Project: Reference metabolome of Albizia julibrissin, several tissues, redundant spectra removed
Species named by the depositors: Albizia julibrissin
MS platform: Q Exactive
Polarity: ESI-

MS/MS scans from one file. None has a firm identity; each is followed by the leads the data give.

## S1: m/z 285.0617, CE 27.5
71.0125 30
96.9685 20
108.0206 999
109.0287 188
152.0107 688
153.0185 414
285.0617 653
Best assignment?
Losses from the precursor: C5H8O4 to 153.0185, C6H8O6 to 109.0287. Fragments with one fitting formula: 108.0206 C4H2N3O-. No confident formula. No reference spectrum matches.

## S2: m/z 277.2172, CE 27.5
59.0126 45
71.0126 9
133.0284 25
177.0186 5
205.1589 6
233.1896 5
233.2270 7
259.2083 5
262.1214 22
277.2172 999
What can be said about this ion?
Ion formula C18H29O2-; adduct and structure open.

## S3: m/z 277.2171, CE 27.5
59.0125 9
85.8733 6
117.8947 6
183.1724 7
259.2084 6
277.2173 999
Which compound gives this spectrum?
Ion formula C18H29O2-; adduct and structure open.

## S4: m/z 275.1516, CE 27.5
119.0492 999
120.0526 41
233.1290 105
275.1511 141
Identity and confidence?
Likely Coumaroyl agmatine, NC(N)=NCCCCNC(=O)C=Cc1ccc(O)cc1 or a close isomer (C14H20N4O2, [M-H]-). Likely class: Cinnamic acids and derivatives. Confidence 0.72.
Candidates for C14H20N4O2 [M-H]-, with the chance of each: Coumaroyl agmatine, NC(N)=NCCCCNC(=O)C=Cc1ccc(O)cc1: 0.48; something else: 0.52
Fragment ions: 119.0492: C6H5N3-•; 233.1290: C13H17N2O2-; 275.1511: precursor

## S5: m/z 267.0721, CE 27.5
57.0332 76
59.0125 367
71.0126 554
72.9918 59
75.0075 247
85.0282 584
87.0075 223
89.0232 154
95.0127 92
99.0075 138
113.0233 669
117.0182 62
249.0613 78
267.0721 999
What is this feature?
Tentative composition C9H15O9-. The call may need more than this one scan.

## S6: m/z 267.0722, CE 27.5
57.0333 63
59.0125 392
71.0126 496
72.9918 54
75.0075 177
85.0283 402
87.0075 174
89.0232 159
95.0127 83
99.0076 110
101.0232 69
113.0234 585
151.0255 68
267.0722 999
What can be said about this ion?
Tentative composition C9H15O9-. The call may need more than this one scan.

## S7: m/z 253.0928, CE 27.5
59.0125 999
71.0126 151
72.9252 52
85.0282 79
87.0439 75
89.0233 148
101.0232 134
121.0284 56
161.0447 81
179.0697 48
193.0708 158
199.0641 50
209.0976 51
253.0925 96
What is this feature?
Tentative composition C9H17O8-. The call may need more than this one scan.

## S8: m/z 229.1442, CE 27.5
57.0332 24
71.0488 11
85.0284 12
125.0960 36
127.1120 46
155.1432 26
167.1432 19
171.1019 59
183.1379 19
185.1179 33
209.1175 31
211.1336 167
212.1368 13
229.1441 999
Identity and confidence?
Losses from the precursor: H2O to 211.1336, CH2O2 to 183.1379, C2H2O3 to 155.1432. No confident formula. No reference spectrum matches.
